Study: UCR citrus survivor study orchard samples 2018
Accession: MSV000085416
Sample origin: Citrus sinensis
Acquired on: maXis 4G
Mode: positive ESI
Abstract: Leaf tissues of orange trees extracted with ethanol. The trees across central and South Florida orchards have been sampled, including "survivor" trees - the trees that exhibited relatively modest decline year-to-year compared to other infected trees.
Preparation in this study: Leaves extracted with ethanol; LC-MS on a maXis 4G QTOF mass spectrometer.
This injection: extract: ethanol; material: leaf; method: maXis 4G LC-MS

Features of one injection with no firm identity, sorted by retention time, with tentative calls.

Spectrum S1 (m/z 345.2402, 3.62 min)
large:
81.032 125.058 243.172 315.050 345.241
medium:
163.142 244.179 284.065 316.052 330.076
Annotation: Tentative composition C20H34NaO3+. A better scan would help confirm this.

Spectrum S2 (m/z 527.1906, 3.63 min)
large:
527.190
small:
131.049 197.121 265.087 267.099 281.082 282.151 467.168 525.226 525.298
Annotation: Tentative composition C26H32NaO10+. This ion alone may not settle the call.

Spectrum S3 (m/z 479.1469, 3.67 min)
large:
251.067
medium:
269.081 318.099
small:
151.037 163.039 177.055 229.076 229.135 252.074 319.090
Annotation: Composition C28H24NaO6+; not identified further. A better scan would help confirm this. (p = 0.97).
Annotated peaks: m/z 269.081 C16H13O4+; m/z 251.067 C14H12NaO3+; m/z 177.055 C10H9O3+; m/z 163.039 C9H7O3+

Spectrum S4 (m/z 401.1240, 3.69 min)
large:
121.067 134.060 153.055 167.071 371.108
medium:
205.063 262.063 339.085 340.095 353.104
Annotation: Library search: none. No confident formula. Low-mass fragments fit 153.055 C8H9O3+.

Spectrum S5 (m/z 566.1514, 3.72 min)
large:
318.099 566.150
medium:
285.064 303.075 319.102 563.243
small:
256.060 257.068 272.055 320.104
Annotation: C25H28NO14+; most likely C25H27NO14 as [M+H]+. No structure assigned.

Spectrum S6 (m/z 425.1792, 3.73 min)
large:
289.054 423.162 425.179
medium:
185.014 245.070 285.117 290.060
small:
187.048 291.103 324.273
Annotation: Tentative composition C19H30NaO9+. A better scan would help confirm this.

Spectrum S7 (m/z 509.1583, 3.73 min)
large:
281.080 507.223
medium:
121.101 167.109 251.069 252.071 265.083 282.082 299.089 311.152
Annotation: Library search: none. No confident formula. Low-mass fragments fit 121.101 C9H13+.

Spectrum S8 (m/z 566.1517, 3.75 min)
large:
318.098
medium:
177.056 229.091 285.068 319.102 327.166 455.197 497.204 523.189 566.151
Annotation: Tentative composition C25H28NO14+.

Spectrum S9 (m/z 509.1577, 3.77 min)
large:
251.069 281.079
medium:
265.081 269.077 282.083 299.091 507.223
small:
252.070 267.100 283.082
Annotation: Tentative composition C29H26NaO7+. This ion alone may not settle the call.

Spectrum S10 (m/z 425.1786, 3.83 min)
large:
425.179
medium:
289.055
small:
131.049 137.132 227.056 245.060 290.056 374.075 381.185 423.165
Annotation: C19H30NaO9+; most likely C19H30O9 as [M+Na]+. No structure assigned. (p = 0.70).
Annotated peaks: m/z 425.179 C19H30NaO9+ (precursor); m/z 289.055 C11H13O9+; m/z 227.056 C10H11O6+; m/z 137.132 C10H17+; m/z 131.049 C9H7O+
Ranked candidates for C19H30O9 [M+Na]+: C=CC(C)(CCC=C(C)C)OC1OC(COC(=O)CC(=O)O)C(O)C(O)C1O 0.14; CC(C)=CCCC(C)=CCOC1OC(COC(=O)CC(=O)O)C(O)C(O)C1O 0.06; other 0.80

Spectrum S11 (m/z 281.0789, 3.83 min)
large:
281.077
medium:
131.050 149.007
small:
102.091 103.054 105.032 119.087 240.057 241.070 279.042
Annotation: Tentative composition C15H14NaO4+. A better scan would help confirm this.

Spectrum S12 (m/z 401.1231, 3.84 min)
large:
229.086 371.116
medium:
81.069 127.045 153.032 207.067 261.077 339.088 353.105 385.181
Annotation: Composition C21H21O8+; not identified further. A better scan would help confirm this.

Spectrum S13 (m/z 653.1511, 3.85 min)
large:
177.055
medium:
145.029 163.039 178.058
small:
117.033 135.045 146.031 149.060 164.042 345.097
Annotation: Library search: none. No confident formula. Low-mass fragments fit 117.033 C8H5O+.

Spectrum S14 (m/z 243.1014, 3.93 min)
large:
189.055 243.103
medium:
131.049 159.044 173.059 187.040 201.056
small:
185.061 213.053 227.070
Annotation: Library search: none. Ranked ion formulas (unconfirmed): C15H15O3+ 0.92. Under C15H15O3+: fragments: 227.070 C14H11O3+, 189.055 C11H9O3+, 185.061 C12H9O2+, 173.059 C11H9O2+, 159.044 C10H7O2+, 131.049 C9H7O+.

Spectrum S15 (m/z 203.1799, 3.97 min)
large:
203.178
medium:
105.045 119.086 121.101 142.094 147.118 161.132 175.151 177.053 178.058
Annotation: Tentative composition C15H23+.

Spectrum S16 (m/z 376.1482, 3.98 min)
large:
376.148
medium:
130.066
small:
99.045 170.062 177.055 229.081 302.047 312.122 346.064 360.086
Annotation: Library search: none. Ranked ion formulas (unconfirmed): C16H21F3N3O4+ 0.71. Top candidate: [M+H]+ of C16H20F3N3O4. Under C16H21F3N3O4+: peaks explained: 177.055 C10H9O3+, 170.062 C5H10F2NO3+, 99.045 C5H7O2+.

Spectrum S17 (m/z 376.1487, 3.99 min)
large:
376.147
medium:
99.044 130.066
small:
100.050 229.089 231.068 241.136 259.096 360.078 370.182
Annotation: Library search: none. No confident formula. Low-mass fragments fit 99.044 C5H7O2+.

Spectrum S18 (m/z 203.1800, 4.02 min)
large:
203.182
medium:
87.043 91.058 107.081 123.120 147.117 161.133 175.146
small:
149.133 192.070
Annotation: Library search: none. No confident formula. Mass differences fit C3H6 to 161.133, C4H8 to 147.117. Low-mass fragments fit 161.133 C12H17+, 149.133 C11H17+, 147.117 C11H15+.

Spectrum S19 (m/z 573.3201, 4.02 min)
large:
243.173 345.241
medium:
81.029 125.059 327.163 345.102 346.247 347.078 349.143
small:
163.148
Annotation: Tentative composition C34H46NaO6+. (p = 0.57).
Annotated peaks: m/z 349.143 C22H21O4+; m/z 345.241 C20H34NaO3+; m/z 243.173 C15H24NaO+; m/z 163.148 C12H19+

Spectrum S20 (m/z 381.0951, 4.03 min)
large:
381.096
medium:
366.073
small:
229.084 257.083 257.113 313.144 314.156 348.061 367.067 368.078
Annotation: C19H18NaO7+; most likely C19H18O7 as [M+Na]+. No structure assigned.

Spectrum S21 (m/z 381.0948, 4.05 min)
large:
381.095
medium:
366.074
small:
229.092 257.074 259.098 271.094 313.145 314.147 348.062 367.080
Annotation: C19H18NaO7+; most likely C19H18O7 as [M+Na]+. No structure assigned.

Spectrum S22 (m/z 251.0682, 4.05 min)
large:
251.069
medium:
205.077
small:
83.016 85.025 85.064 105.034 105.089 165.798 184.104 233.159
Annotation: Composition C14H12NaO3+; not identified further. This ion alone may not settle the call.

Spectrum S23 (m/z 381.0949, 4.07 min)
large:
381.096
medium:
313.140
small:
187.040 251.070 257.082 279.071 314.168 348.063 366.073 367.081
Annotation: C19H18NaO7+; most likely C19H18O7 as [M+Na]+. No structure assigned.

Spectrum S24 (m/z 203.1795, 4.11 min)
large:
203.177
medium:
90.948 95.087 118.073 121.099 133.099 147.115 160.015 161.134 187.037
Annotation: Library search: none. No confident formula.

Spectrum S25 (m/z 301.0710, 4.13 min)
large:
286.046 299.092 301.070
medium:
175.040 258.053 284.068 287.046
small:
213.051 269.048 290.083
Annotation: Composition C16H13O6+; not identified further. (p = 1.00).
Annotated peaks: m/z 301.070 C16H13O6+ (precursor); m/z 286.046 C15H10O6+•; m/z 284.068 C16H12O5+•; m/z 258.053 C14H10O5+•

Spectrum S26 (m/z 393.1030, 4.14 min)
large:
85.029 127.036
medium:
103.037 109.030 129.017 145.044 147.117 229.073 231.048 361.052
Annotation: Composition C15H21O12+; not identified further. A better scan would help confirm this. Some main peaks are unassigned, so the spectrum may be mixed.

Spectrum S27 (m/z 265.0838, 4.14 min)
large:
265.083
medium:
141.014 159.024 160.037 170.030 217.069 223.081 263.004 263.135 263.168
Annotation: Composition C15H14NaO3+; not identified further. This ion alone may not settle the call. Some main peaks are unassigned, so the spectrum may be mixed.

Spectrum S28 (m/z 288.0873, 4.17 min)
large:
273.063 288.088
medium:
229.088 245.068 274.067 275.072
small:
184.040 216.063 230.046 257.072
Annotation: C15H14NO5+; most likely C15H13NO5 as [M+H]+. No structure assigned. A better scan would help confirm this. (p = 0.73).
Annotated peaks: m/z 288.088 C15H14NO5+ (precursor); m/z 273.063 C14H11NO5+•; m/z 245.068 C13H11NO4+•; m/z 184.040 C11H6NO2+

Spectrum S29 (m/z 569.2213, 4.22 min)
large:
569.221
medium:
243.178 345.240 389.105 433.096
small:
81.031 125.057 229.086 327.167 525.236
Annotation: Tentative composition C25H38NaO13+. (p = 0.83).
Annotated peaks: m/z 569.221 C25H38NaO13+ (precursor); m/z 389.105 C14H22NaO11+; m/z 345.240 C20H34NaO3+; m/z 229.086 C14H13O3+; m/z 125.057 C5H10NaO2+; m/z 81.031 C3H6NaO+

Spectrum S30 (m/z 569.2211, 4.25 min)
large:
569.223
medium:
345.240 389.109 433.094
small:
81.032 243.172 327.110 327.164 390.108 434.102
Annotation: Tentative composition C25H38NaO13+. A better scan would help confirm this. (p = 0.81).
Annotated peaks: m/z 569.223 C25H38NaO13+ (precursor); m/z 434.102 C15H23NaO13+•; m/z 433.094 C15H22NaO13+; m/z 345.240 C20H34NaO3+; m/z 327.164 C13H27O9+; m/z 243.172 C15H24NaO+; m/z 81.032 C3H6NaO+

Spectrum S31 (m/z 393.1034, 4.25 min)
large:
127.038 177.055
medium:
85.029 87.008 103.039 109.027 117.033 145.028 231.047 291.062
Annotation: Tentative composition C15H21O12+.

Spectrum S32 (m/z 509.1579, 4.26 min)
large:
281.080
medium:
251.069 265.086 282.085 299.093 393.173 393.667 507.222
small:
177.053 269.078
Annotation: Likely metal adduct ion. (p = 0.57)

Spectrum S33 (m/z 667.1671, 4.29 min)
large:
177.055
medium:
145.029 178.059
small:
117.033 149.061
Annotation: Tentative composition C33H31O15+. (p = 0.60).
Annotated peaks: m/z 177.055 C10H9O3+; m/z 145.029 C9H5O2+; m/z 117.033 C8H5O+

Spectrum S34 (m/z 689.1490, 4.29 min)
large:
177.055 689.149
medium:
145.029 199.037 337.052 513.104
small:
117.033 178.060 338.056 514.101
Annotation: Tentative composition C33H30NaO15+. A better scan would help confirm this. (p = 0.79).
Annotated peaks: m/z 689.149 C33H30NaO15+ (precursor); m/z 513.104 C25H21O12+; m/z 337.052 C13H14NaO9+; m/z 199.037 C10H8NaO3+; m/z 177.055 C10H9O3+; m/z 145.029 C9H5O2+; m/z 117.033 C8H5O+
